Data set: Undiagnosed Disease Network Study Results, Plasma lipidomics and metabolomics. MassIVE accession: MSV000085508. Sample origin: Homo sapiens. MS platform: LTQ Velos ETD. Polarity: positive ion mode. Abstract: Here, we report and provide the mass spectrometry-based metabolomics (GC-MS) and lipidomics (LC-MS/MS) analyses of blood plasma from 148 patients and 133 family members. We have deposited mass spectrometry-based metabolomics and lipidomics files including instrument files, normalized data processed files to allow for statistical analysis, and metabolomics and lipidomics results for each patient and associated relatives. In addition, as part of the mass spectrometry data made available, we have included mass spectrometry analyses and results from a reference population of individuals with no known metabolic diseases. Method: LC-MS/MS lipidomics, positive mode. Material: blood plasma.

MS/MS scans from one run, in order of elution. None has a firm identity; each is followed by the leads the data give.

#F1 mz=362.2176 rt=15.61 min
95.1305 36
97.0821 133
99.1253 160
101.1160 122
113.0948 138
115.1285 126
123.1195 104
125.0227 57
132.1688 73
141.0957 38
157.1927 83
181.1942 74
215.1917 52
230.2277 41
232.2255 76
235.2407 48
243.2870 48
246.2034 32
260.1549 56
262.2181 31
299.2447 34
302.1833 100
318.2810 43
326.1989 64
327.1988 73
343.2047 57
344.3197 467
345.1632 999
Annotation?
Ion formula C17H32NO7+; adduct and structure open. This scan alone may not settle the call.

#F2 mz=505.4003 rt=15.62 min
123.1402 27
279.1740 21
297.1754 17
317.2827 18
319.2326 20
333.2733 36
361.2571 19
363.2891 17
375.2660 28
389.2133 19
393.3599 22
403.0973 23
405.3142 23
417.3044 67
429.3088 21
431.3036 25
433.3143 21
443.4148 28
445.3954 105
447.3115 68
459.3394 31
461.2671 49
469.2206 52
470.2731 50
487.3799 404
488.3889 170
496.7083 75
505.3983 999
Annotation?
Tentative composition C30H53N2O4+. This scan alone may not settle the call.

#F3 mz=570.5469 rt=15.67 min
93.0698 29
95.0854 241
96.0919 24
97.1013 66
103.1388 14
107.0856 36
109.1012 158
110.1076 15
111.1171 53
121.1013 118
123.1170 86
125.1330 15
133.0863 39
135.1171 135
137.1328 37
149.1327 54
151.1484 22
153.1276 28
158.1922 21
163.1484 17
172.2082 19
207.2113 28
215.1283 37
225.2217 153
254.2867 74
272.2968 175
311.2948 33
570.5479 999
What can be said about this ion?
Fragments with one fitting formula: 163.1484 C12H19+, 153.1276 C10H17O+, 151.1484 C11H19+, 149.1327 C11H17+, 137.1328 C10H17+, 135.1171 C10H15+, 133.0863 C6H13O3+, 125.1330 C9H17+, 123.1170 C9H15+, 121.1013 C9H13+, 111.1171 C8H15+, 109.1012 C8H13+, 107.0856 C8H11+, 97.1013 C7H13+, 95.0854 C7H11+, 93.0698 C7H9+. Possible markers: 133.0863 (polyethylene glycol unit).

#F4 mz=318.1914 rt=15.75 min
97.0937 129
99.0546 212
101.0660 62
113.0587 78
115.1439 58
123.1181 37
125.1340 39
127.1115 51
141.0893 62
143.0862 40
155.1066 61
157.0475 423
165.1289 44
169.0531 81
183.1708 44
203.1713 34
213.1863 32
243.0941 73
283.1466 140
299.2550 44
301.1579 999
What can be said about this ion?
Ion formula C15H28NO6+; adduct and structure open. This scan alone may not settle the call. Some main peaks are unassigned, so the spectrum may be mixed.

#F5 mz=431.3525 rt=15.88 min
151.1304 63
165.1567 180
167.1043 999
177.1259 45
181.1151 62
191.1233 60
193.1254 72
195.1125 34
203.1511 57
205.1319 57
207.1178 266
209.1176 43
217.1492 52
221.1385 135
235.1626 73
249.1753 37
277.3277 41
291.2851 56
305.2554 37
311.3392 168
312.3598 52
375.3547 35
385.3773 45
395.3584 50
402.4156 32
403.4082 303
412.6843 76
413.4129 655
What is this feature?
Ion formula C28H47O3+; adduct and structure open. This scan alone may not settle the call. Some main peaks are unassigned, so the spectrum may be mixed.

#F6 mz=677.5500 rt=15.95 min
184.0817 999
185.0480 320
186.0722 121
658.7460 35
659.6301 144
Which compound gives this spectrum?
Likely inorganic or metal-containing ion. This scan alone may not settle the call.

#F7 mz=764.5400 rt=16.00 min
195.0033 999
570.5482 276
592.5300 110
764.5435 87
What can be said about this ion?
Tentative composition C40H79NO10P+. This scan alone may not settle the call. Some main peaks are unassigned, so the spectrum may be mixed.

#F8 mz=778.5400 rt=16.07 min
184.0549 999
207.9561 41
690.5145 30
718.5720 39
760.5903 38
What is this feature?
Tentative composition C44H77NO8P+. This scan alone may not settle the call. Some main peaks are unassigned, so the spectrum may be mixed.
